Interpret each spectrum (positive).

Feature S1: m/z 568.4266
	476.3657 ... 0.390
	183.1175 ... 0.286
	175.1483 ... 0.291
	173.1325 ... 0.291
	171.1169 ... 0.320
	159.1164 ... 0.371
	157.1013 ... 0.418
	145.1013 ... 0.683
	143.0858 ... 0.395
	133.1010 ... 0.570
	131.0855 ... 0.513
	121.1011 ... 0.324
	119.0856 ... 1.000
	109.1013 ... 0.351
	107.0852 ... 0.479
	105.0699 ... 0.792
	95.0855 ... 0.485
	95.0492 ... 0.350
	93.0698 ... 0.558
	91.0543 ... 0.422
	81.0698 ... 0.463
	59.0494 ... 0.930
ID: Formula candidates: C36H59NO2P+ 0.17. Fragments with one fitting formula: 173.1325 C13H17+, 171.1169 C13H15+, 159.1164 C12H15+, 157.1013 C12H13+, 145.1013 C11H13+, 143.0858 C11H11+, 133.1010 C10H13+, 131.0855 C10H11+, 121.1011 C9H13+, 119.0856 C9H11+, 109.1013 C8H13+, 107.0852 C8H11+, 105.0699 C8H9+, 95.0855 C7H11+, 95.0492 C6H7O+, 93.0698 C7H9+, 91.0543 C7H7+, 81.0698 C6H9+, 59.0494 C3H7O+. Commonly read as 91.0543 (benzyl or tropylium), though other structures fit. Elutes at 3.5 min.

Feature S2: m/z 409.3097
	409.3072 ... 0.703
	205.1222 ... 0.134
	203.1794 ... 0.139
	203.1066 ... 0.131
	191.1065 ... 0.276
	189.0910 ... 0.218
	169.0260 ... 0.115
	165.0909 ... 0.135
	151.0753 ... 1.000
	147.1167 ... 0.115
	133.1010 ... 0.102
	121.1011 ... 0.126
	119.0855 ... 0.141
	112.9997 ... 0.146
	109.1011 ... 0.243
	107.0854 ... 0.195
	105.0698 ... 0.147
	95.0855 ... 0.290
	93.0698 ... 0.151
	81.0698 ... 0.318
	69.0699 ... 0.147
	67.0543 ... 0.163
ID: Formula candidates: C28H41O2+ 0.80. Assuming C28H41O2+: main product ions: 205.1222 C13H17O2+, 203.1794 C15H23+, 203.1066 C13H15O2+, 191.1065 C12H15O2+, 189.0910 C12H13O2+, 165.0909 C10H13O2+, 151.0753 C9H11O2+, 147.1167 C11H15+, 133.1010 C10H13+, 121.1011 C9H13+, 119.0855 C9H11+, 109.1011 C8H13+, 107.0854 C8H11+, 105.0698 C8H9+, 95.0855 C7H11+, 93.0698 C7H9+, 81.0698 C6H9+, 69.0699 C5H9+, 67.0543 C5H7+. Elutes at 3.2 min.

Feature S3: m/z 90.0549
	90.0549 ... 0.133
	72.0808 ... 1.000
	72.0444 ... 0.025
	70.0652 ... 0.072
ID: Composition C3H8NO2+; not identified further. Some main peaks are unassigned, so the spectrum may be mixed. Elutes at 3.5 min.

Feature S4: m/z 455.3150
	455.3166 ... 0.199 (precursor)
	205.1223 ... 0.170 (C13H17O2+)
	203.1066 ... 0.090 (C13H15O2+)
	165.0910 ... 1.000 (C10H13O2+)
	151.1117 ... 0.083 (C10H15O+)
	149.0961 ... 0.222 (C10H13O+)
	137.0963 ... 0.104 (C9H13O+)
	135.1167 ... 0.090 (C10H15+)
	133.1011 ... 0.107 (C10H13+)
	123.1168 ... 0.175 (C9H15+)
	121.1011 ... 0.163 (C9H13+)
	119.0855 ... 0.141 (C9H11+)
	109.1012 ... 0.270 (C8H13+)
	107.0855 ... 0.188 (C8H11+)
	105.0699 ... 0.122 (C8H9+)
	95.0855 ... 0.437 (C7H11+)
	93.0699 ... 0.237 (C7H9+)
	81.0699 ... 0.478 (C6H9+)
	79.0543 ... 0.094 (C6H7+)
	69.0700 ... 0.122 (C5H9+)
	67.0544 ... 0.184 (C5H7+)
	55.0545 ... 0.092 (C4H7+)
ID: Tentatively 13'-carboxy-alpha-tocotrienol, CC(=CCCC(C)=CCCC1(C)CCc2c(C)c(O)c(C)c(C)c2O1)CCC=C(C)C(=O)O or a related isomer (C29H42O4, [M+H]+). Class: Prenol lipids. Elutes at 3.3 min.
Candidates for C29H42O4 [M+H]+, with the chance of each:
  13'-carboxy-alpha-tocotrienol, CC(=CCCC(C)=CCCC1(C)CCc2c(C)c(O)c(C)c(C)c2O1)CCC=C(C)C(=O)O: 36%
  CC(=CCCC1(C)CCc2cc(O)c(C)c(C)c2O1)CCC=C(C)CC(C)C=C(C)C(=O)O: 7%
  other: 57%

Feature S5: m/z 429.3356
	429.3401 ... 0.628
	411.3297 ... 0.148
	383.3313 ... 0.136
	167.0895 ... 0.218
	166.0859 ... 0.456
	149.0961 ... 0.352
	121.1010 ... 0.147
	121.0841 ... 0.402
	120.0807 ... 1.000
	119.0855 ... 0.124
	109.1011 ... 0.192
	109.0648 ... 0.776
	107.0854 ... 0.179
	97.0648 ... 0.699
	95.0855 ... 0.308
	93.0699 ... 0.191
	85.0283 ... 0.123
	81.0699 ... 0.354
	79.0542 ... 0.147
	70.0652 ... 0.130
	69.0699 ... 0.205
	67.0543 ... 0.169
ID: Neutral losses: CH2O2 to 383.3313. Fragments with one fitting formula: 149.0961 C10H13O+, 121.1010 C9H13+, 120.0807 C8H10N+, 119.0855 C9H11+, 109.1011 C8H13+, 109.0648 C7H9O+, 107.0854 C8H11+, 97.0648 C6H9O+, 95.0855 C7H11+, 93.0699 C7H9+, 85.0283 C4H5O2+, 81.0699 C6H9+, 79.0542 C6H7+, 70.0652 C4H8N+, 69.0699 C5H9+, 67.0543 C5H7+. Commonly read as 120.0807 (phenylalanine immonium), though other structures fit. Elutes at 3.3 min.

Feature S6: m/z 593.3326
	593.3323 ... 0.127 (precursor)
	468.2484 ... 0.088 (C26H34N3O5+)
	345.1704 ... 0.022
	344.1722 ... 0.325 (C19H24N2O4+•)
	343.1647 ... 0.195 (C19H23N2O4+)
	303.1700 ... 0.499 (C17H23N2O3+)
	301.1544 ... 0.029
	285.1595 ... 0.131 (C17H21N2O2+)
	271.1441 ... 0.030
	270.1356 ... 0.028
	225.1384 ... 0.039
	212.1301 ... 0.030
	211.1229 ... 0.053 (C14H15N2+)
	180.1017 ... 1.000 (C10H14NO2+)
	164.0703 ... 0.089 (C9H10NO2+)
	162.0912 ... 0.022
	138.0912 ... 0.068 (C8H12NO+)
	136.0756 ... 0.084 (C8H10NO+)
	124.0756 ... 0.205 (C7H10NO+)
	121.0886 ... 0.038
	120.0807 ... 0.055 (C8H10N+)
	96.0807 ... 0.026
ID: [M+H]+ of C33H44N4O6, probably Urobilinogen, CCC1=C(C)C(Cc2[nH]c(Cc3[nH]c(CC4NC(=O)C(C)=C4CC)c(C)c3CCC(=O)O)c(CCC(=O)O)c2C)NC1=O. Elutes at 3.4 min.
Candidates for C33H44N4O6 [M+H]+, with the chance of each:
  Urobilinogen, CCC1=C(C)C(Cc2[nH]c(Cc3[nH]c(CC4NC(=O)C(C)=C4CC)c(C)c3CCC(=O)O)c(CCC(=O)O)c2C)NC1=O: 70%
  CCC1=C(C)C(Cc2[nH]c(Cc3[nH]c(CC4NC(=O)C(CC)=C4C)c(C)c3CCC(=O)O)c(CCC(=O)O)c2C)NC1=O: 6%
  other: 24%

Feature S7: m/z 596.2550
	480.2787 ... 0.096 (C22H42NO10+)
	462.2670 ... 0.483
	337.2521 ... 0.202 (C24H33O+)
	319.2415 ... 0.098 (C24H31+)
	304.1739 ... 0.203 (C18H26NOS+)
	303.1702 ... 0.195
	213.1638 ... 0.068 (C16H21+)
	209.1326 ... 0.084 (C16H17+)
	199.1481 ... 0.069 (C15H19+)
	181.1053 ... 0.427
	180.1018 ... 1.000 (C10H14NO2+)
	159.1168 ... 0.069 (C12H15+)
	126.0219 ... 0.342 (C2H8NO3S+)
	124.0757 ... 0.123 (C7H10NO+)
	107.0855 ... 0.077 (C8H11+)
	105.0700 ... 0.069 (C8H9+)
	95.0854 ... 0.102 (C7H11+)
	93.0698 ... 0.072 (C7H9+)
	81.0699 ... 0.098 (C6H9+)
	59.0494 ... 0.430 (C3H7O+)
	57.0338 ... 0.118 (C3H5O+)
	55.0544 ... 0.071 (C4H7+)
ID: Tentatively 3-Sulfocholyltaurine, CC(CCC(=O)NCCS(=O)(=O)O)C1CCC2C3C(O)CC4CC(OS(=O)(=O)O)CCC4(C)C3CC(O)C12C or a related isomer (C26H45NO10S2, [M+H]+). Class: Steroids and steroid derivatives. Elutes at 3.4 min.
Candidates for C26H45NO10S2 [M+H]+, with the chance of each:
  3-Sulfocholyltaurine, CC(CCC(=O)NCCS(=O)(=O)O)C1CCC2C3C(O)CC4CC(OS(=O)(=O)O)CCC4(C)C3CC(O)C12C: 16%
  CC(CCC(=O)NCCS(=O)(=O)O)C1CCC2C3C(OS(=O)(=O)O)CC4CC(O)CCC4(C)C3CC(O)C12C: 10%
  CC(CCC(=O)NCCS(=O)(=O)O)C1CCC2C3C(OS(=O)(=O)O)C(O)C4CC(O)CCC4(C)C3CCC12C: 4%
  other: 70%

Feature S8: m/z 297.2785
	279.2320 ... 0.250
	265.2524 ... 0.580 (C18H33O+ (CH4O lost))
	247.2420 ... 0.711 (C18H31+ (CH6O2 lost))
	163.1480 ... 0.203 (C12H19+)
	149.1324 ... 0.321 (C11H17+)
	135.1168 ... 0.493 (C10H15+)
	121.1011 ... 0.511 (C9H13+)
	111.1168 ... 0.186 (C8H15+)
	109.1012 ... 0.387 (C8H13+)
	107.0855 ... 0.419 (C8H11+)
	97.1012 ... 0.512 (C7H13+)
	97.0648 ... 0.289 (C6H9O+)
	95.0855 ... 0.772 (C7H11+)
	93.0699 ... 0.476 (C7H9+)
	83.0855 ... 0.591 (C6H11+)
	81.0699 ... 0.775 (C6H9+)
	79.0542 ... 0.267 (C6H7+)
	71.0856 ... 0.346 (C5H11+)
	69.0700 ... 1.000 (C5H9+)
	67.0544 ... 0.485 (C5H7+)
	57.0702 ... 0.533 (C4H9+)
	55.0546 ... 0.550 (C4H7+)
ID: Tentatively the lipid FA 18:1 methyl ester (C19H36O2, [M+H]+). Elutes at 3.3 min.

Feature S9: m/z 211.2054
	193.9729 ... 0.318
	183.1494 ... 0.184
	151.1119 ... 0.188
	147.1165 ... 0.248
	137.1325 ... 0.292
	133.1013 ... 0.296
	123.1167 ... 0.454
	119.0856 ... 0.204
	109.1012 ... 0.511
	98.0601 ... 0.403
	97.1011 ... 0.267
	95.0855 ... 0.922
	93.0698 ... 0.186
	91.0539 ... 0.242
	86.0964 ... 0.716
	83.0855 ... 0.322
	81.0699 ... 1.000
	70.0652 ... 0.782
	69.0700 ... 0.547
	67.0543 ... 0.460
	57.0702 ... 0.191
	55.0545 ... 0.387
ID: Fragments with one fitting formula: 137.1325 C10H17+, 123.1167 C9H15+, 109.1012 C8H13+, 97.1011 C7H13+, 95.0855 C7H11+, 83.0855 C6H11+, 81.0699 C6H9+, 69.0700 C5H9+, 67.0543 C5H7+, 57.0702 C4H9+, 55.0545 C4H7+. Elutes at 3.4 min.

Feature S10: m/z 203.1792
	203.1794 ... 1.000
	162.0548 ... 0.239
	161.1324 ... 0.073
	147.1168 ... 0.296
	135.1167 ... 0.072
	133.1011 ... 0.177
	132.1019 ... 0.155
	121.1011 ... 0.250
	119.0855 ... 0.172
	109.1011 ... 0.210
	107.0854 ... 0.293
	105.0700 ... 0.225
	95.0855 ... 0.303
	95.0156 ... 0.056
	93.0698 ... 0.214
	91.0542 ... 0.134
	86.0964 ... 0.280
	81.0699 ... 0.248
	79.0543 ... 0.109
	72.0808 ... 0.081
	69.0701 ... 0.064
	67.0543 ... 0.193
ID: Neutral losses: C3H6 to 161.1324, C4H8 to 147.1168, C5H8 to 135.1167. Fragments with one fitting formula: 161.1324 C12H17+, 147.1168 C11H15+, 135.1167 C10H15+, 133.1011 C10H13+, 121.1011 C9H13+, 119.0855 C9H11+, 109.1011 C8H13+, 107.0854 C8H11+, 105.0700 C8H9+, 95.0855 C7H11+, 93.0698 C7H9+, 91.0542 C7H7+, 81.0699 C6H9+, 79.0543 C6H7+, 69.0701 C5H9+, 67.0543 C5H7+. Commonly read as 91.0542 (benzyl or tropylium), though other structures fit. Elutes at 3.4 min.

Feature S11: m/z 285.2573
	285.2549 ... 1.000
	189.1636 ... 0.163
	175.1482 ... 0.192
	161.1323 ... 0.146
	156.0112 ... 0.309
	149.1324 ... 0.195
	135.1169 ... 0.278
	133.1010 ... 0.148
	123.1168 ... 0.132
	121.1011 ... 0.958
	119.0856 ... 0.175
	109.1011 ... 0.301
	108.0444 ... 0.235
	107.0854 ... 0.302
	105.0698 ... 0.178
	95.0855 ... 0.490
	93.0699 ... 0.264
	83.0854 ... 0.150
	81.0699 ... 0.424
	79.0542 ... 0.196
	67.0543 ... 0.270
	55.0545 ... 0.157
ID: Formula candidates: C21H33+ 0.78. Assuming C21H33+: assigned ions: 189.1636 C14H21+, 175.1482 C13H19+, 161.1323 C12H17+, 149.1324 C11H17+, 135.1169 C10H15+, 133.1010 C10H13+, 123.1168 C9H15+, 121.1011 C9H13+, 119.0856 C9H11+, 109.1011 C8H13+, 107.0854 C8H11+, 105.0698 C8H9+, 95.0855 C7H11+, 93.0699 C7H9+, 83.0854 C6H11+, 81.0699 C6H9+, 79.0542 C6H7+, 67.0543 C5H7+, 55.0545 C4H7+. Elutes at 3.4 min.

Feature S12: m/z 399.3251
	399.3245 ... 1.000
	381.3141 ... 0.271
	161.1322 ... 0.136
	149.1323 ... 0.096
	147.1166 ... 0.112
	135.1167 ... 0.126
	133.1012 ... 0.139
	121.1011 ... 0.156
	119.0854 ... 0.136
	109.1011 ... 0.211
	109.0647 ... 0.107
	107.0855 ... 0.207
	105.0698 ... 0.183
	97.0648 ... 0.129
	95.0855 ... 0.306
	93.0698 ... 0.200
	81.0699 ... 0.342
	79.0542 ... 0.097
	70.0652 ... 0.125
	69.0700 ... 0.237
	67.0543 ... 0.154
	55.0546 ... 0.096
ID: Neutral losses: H2O to 381.3141. Fragments with one fitting formula: 161.1322 C12H17+, 149.1323 C11H17+, 147.1166 C11H15+, 135.1167 C10H15+, 133.1012 C10H13+, 121.1011 C9H13+, 119.0854 C9H11+, 109.1011 C8H13+, 109.0647 C7H9O+, 107.0855 C8H11+, 105.0698 C8H9+, 97.0648 C6H9O+, 95.0855 C7H11+, 93.0698 C7H9+, 81.0699 C6H9+, 79.0542 C6H7+, 70.0652 C4H8N+, 69.0700 C5H9+, 67.0543 C5H7+, 55.0546 C4H7+. Commonly read as 70.0652 (proline immonium), though other structures fit. Elutes at 3.3 min.

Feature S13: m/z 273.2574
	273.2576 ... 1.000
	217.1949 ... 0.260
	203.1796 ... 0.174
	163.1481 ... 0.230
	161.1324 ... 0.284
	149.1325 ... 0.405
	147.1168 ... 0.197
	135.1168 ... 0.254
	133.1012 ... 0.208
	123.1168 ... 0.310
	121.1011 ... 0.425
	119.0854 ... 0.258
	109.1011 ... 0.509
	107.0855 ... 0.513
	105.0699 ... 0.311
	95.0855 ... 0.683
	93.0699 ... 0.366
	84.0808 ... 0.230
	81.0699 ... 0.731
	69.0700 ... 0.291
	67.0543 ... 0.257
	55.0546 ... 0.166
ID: Neutral losses: C4H8 to 217.1949. Fragments with one fitting formula: 163.1481 C12H19+, 161.1324 C12H17+, 149.1325 C11H17+, 147.1168 C11H15+, 135.1168 C10H15+, 133.1012 C10H13+, 123.1168 C9H15+, 121.1011 C9H13+, 119.0854 C9H11+, 109.1011 C8H13+, 107.0855 C8H11+, 105.0699 C8H9+, 95.0855 C7H11+, 93.0699 C7H9+, 81.0699 C6H9+, 69.0700 C5H9+, 67.0543 C5H7+, 55.0546 C4H7+. Elutes at 3.3 min.

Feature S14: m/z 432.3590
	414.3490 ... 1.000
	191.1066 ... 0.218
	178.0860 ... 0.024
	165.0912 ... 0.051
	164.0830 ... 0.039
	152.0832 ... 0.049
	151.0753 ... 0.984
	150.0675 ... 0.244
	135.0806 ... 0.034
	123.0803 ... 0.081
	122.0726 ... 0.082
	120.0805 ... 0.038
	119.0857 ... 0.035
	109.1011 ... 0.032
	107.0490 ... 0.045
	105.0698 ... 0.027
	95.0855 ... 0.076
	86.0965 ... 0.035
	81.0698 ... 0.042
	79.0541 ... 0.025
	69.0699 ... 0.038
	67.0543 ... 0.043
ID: Formula candidates: C26H46N3O2+ 0.75. The first would be C26H45N3O2 as [M+H]+. Assuming C26H46N3O2+: fragments: 414.3490 C26H44N3O+, 191.1066 C12H15O2+, 165.0912 C10H13O2+, 151.0753 C9H11O2+, 123.0803 C8H11O+, 107.0490 C7H7O+, 95.0855 C7H11+, 81.0698 C6H9+, 67.0543 C5H7+. Neutral losses: H2O to 414.3490. Elutes at 3.4 min.

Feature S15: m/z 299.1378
	299.1385 ... 1.000 (precursor)
	284.1154 ... 0.034 (C16H16N2O3+•)
	271.1438 ... 0.125 (C16H19N2O2+ (CO lost))
	257.1281 ... 0.038 (C15H17N2O2+ (C2H2O lost))
	255.1120 ... 0.018 (C15H15N2O2+ (C2H4O lost))
	254.1176 ... 0.023 (C16H16NO2+ (CH3NO lost))
	240.1253 ... 0.054 (C15H16N2O+•)
	239.1176 ... 0.104 (C15H15N2O+ (C2H4O2 lost))
	226.1097 ... 0.022 (C14H14N2O+•)
	225.1020 ... 0.143 (C14H13N2O+ (C3H6O2 lost))
	224.0941 ... 0.027 (C14H12N2O+•)
	212.1301 ... 0.077 (C14H16N2+•)
	211.1227 ... 0.093 (C14H15N2+ (C3H4O3 lost))
	211.0872 ... 0.025 (C13H11N2O+ (C4H8O2 lost))
	198.1149 ... 0.024 (C13H14N2+•)
	197.1071 ... 0.050 (C13H13N2+)
	183.0913 ... 0.015 (C12H11N2+)
	109.1010 ... 0.015 (C8H13+)
	95.0855 ... 0.024 (C7H11+)
	83.0854 ... 0.017 (C6H11+)
	81.0698 ... 0.024 (C6H9+)
	69.0699 ... 0.020 (C5H9+)
ID: Likely formula C17H18N2O3 ([M+H]+, ion C17H19N2O3+). Elutes at 3.4 min.

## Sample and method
Source: Mus musculus
Acquired on: Q Exactive
Time: 89 days post infection
Material: colon contents
Method: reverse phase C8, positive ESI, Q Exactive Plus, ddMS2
Treatment: Trypanosoma cruzi infection
Dataset: Mice GIMap Large-Intestine Positive
Repository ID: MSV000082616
